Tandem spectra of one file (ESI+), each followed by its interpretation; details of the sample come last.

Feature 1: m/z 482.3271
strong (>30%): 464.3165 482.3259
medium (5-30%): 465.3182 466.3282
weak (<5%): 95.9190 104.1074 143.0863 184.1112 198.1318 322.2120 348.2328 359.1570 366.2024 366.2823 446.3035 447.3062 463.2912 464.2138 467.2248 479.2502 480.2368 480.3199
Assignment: Losses from the precursor: H2O to 464.3165. Small ions: 104.1074 C5H14NO+. RT = 240 s

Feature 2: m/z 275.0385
strong (>30%): 158.9756 [C7H5Cl2+ (C9H8 lost)] 160.9743 275.0384 [precursor]
medium (5-30%): 129.0695 [C10H9+ (C6H4Cl2 lost)] 159.9787
weak (<5%): 91.0534 122.9995 [C7H4Cl+ (C9H9Cl lost)] 124.0069 155.0593 162.0207 240.0705
Assignment: Tentative composition C16H13Cl2+. RT = 245 s

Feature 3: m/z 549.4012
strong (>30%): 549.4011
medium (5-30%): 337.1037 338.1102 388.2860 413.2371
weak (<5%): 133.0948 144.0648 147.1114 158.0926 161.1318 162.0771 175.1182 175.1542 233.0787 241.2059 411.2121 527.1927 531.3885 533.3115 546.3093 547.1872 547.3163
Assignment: Losses from the precursor: H2O to 531.3885. Small ions: 161.1318 C12H17+, 144.0648 C6H10NO3+. RT = 247 s

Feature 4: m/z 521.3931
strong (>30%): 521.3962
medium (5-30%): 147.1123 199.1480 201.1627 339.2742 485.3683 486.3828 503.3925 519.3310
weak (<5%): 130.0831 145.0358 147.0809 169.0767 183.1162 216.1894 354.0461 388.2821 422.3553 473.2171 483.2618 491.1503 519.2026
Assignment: Tentative composition C30H53N2O5+. This scan alone may not settle the call. RT = 250 s

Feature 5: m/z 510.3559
strong (>30%): 492.3458 [C32H46NO3+ (H2O lost)] 493.3518 [C32H47NO3+•] 510.3583 [precursor]
medium (5-30%): 109.1044 193.0914 437.2851
weak (<5%): 119.0831 163.0385 [C9H7O3+] 173.0801 [C8H13O4+] 225.1048 292.9662 328.7385 337.0999 350.2501 357.2783 [C24H37O2+ (C8H11NO2 lost)] 373.0059 390.2989 [C24H40NO3+ (C8H8O lost)] 436.2989 474.3436 494.3594 500.2214 508.3689
Assignment: Tentative composition C32H48NO4+. This scan alone may not settle the call. RT = 266 s

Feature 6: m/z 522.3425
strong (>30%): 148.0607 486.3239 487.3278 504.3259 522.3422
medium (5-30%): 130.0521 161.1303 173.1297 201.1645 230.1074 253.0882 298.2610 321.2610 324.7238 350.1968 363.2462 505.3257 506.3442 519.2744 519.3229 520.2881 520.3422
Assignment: Ion formula C29H48NO7+; adduct and structure open. RT = 275 s

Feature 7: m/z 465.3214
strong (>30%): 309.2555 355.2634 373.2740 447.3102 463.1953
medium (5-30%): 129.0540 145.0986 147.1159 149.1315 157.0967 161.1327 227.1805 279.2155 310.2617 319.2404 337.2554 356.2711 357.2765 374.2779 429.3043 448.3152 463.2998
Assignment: Ion C27H45O6+, likely [M+H]+ of C27H44O6; structure open. RT = 279 s

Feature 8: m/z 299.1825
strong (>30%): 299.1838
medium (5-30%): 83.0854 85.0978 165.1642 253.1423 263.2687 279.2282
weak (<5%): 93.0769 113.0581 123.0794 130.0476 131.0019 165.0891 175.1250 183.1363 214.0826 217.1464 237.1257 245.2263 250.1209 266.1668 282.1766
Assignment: Small ions: 83.0854 C6H11+. RT = 281 s

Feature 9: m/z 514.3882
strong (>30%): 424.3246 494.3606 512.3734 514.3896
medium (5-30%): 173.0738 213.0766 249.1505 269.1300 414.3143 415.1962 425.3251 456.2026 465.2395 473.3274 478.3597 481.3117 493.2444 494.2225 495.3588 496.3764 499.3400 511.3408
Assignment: Tentative composition C32H52NO4+. RT = 283 s

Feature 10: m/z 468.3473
strong (>30%): 450.3371 [C30H44NO2+ (H2O lost)] 468.3481 [precursor]
medium (5-30%): 451.3415
weak (<5%): 135.1155 137.0952 233.0773 295.2245 309.2410 312.7716 314.1519 323.6577 325.3620 328.0879 334.2552 337.1078 358.6908 413.3111 417.2967 431.3186 432.3199 450.2465 452.3358
Assignment: Tentative composition C30H46NO3+. RT = 287 s

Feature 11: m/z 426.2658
strong (>30%): 285.2435 [C20H31N+•] 426.2609 [precursor]
medium (5-30%): 85.0983 123.1176 125.0585 [C7H9O2+] 155.0101 181.1259 183.0996 190.1645 192.9573 196.1353 203.1067 [C13H15O2+] 216.0511 254.2511 286.2504 297.2415 331.2005 345.1622 371.2103 408.2527 [C26H34NO3+ (H2O lost)] 424.2794 424.7178
Assignment: Tentative composition C26H36NO4+. This scan alone may not settle the call. RT = 308 s

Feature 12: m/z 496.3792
strong (>30%): 478.3657 [C32H48NO2+ (H2O lost)] 479.3715 496.3792 [precursor]
medium (5-30%): 95.0876 121.0912 123.0756 137.0952 [C9H13O+] 147.1216 195.1382 [C12H19O2+] 211.1405 214.1302 248.2494 346.2518 362.2782 434.3093 443.3214 453.4927 457.2415 459.3064 461.3292 480.8792 493.2673
Assignment: Tentative composition C32H50NO3+. RT = 312 s

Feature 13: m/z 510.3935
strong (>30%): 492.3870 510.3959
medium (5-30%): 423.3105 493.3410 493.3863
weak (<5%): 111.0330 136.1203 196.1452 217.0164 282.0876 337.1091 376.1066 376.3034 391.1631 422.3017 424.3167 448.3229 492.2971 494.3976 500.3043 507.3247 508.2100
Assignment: Tentative composition C33H52NO3+. This scan alone may not settle the call. RT = 325 s

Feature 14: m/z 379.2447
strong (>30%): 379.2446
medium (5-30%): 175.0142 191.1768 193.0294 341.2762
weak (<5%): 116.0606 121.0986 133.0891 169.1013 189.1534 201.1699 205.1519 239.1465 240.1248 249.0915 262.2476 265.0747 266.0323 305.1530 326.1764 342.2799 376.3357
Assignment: Tentative composition C20H36NaO5+. RT = 334 s

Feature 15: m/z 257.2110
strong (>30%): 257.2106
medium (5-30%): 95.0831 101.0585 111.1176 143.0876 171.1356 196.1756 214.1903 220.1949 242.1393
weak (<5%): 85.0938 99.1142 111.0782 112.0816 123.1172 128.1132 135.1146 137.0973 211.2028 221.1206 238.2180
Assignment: Tentative composition C15H29O3+. This scan alone may not settle the call. RT = 335 s

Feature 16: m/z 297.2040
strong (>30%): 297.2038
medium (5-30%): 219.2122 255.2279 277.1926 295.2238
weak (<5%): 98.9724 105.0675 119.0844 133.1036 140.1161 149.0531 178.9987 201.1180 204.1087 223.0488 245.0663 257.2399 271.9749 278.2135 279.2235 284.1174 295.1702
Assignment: Ion formula C15H30NaO4+; adduct and structure open. Another ion of the same compound would help confirm this. RT = 342 s

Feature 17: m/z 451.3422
strong (>30%): 323.2716 [C24H35+ (C3H12O5 lost)] 341.2835 [C24H37O+ (C3H10O4 lost)]
medium (5-30%): 109.1006 [C8H13+] 135.1162 [C10H15+] 149.1371 159.1196 187.1447 201.1631 [C15H21+] 213.1629 [C16H21+] 219.1733 [C15H23O+] 229.0497 259.2037 [C18H27O+ (C9H20O4 lost)] 313.2740 [C19H37O3+ (C8H10O2 lost)] 342.2893 393.2415 415.3184 [C27H43O3+ (2 H2O lost)] 433.3332 434.3358 [C27H46O4+•]
weak (<5%): 191.1407 241.1950 [C18H25+] 436.2923 449.2910
Assignment: Ion C27H47O5+, likely [M+H]+ of C27H46O5; structure open. Class: Steroids and steroid derivatives. RT = 343 s.
Chance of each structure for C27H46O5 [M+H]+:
- CC(CCC(=O)OCC(O)CO)C1CCC2C3CCC4CC(O)CCC4(C)C3CCC12C (in silico) 0.14
- CC(CCC(=O)OCC(O)CO)C1CCC2C3C(O)CC4CCCCC4(C)C3CCC12C (in silico) 0.04
- not listed 0.82

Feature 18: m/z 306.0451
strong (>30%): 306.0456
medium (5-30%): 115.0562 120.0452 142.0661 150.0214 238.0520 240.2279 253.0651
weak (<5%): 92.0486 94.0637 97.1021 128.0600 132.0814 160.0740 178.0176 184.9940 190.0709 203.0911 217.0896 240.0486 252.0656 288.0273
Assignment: Small ions: 92.0486 C6H6N+. RT = 354 s

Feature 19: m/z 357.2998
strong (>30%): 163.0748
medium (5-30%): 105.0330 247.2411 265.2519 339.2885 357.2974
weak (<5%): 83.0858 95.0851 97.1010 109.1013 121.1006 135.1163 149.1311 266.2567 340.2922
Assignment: Ion formula C21H41O4+; adduct and structure open. RT = 359 s

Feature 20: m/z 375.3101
strong (>30%): 247.2441 265.2527 [C18H33O+ (C3H10O4 lost)] 339.2902 [C21H39O3+ (2 H2O lost)] 357.3005 [C21H41O4+ (H2O lost)]
medium (5-30%): 81.0690 [C6H9+] 83.0854 [C6H11+] 95.0862 [C7H11+] 97.1012 [C7H13+] 109.1020 121.1018 [C9H13+] 135.1166 [C10H15+] 149.1320 [C11H17+] 248.2460 266.2560 283.2612 [C18H35O2+ (C3H8O3 lost)] 340.2911 358.3036
weak (<5%): 93.0703 111.1175 122.1038 137.1338 163.1502
Assignment: Likely the lipid MG 18:0;O (C21H42O5, [M+H]+). RT = 359 s

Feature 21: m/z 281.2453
strong (>30%): 83.0848 [C6H11+ (C12H22O2 lost)] 95.0852 [C7H11+ (C11H22O2 lost)] 97.1008 [C7H13+ (C11H20O2 lost)] 109.0993 111.1171 [C8H15+ (C10H18O2 lost)] 161.1335 179.1434 [C12H19O+ (C6H14O lost)] 245.2265 [C18H29+ (2 H2O lost)] 263.2369 [C18H31O+ (H2O lost)]
medium (5-30%): 121.1032 123.1159 [C9H15+ (C9H18O2 lost)] 125.1299 133.1004 [C10H13+ (C8H20O2 lost)] 135.1152 139.1499 147.1172 [C11H15+ (C7H18O2 lost)] 149.1313 [C11H17+ (C7H16O2 lost)] 151.1121 [C10H15O+ (C8H18O lost)] 151.1451 163.1468 [C12H19+ (C6H14O2 lost)] 165.1272 [C11H17O+ (C7H16O lost)] 167.1463
Assignment: Ion C18H33O2+, likely [M+H]+ of C18H32O2; structure open. Class: Fatty Acyls. RT = 363 s

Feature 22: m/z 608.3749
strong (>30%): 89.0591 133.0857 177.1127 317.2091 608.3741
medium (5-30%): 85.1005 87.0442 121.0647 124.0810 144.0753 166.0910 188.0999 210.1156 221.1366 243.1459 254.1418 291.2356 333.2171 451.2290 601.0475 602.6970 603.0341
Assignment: Small ions: 133.0857 C6H13O3+, 121.0647 C8H9O+, 89.0591 C4H9O2+, 87.0442 C4H7O2+, 85.1005 C6H13+. Possible markers: 133.0857 (polyethylene glycol unit), 89.0591 (polyethylene glycol unit). RT = 365 s

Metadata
Organism: Homo sapiens
Mass spectrometer: maXis
Material: feces
Project: Danone fermentation study
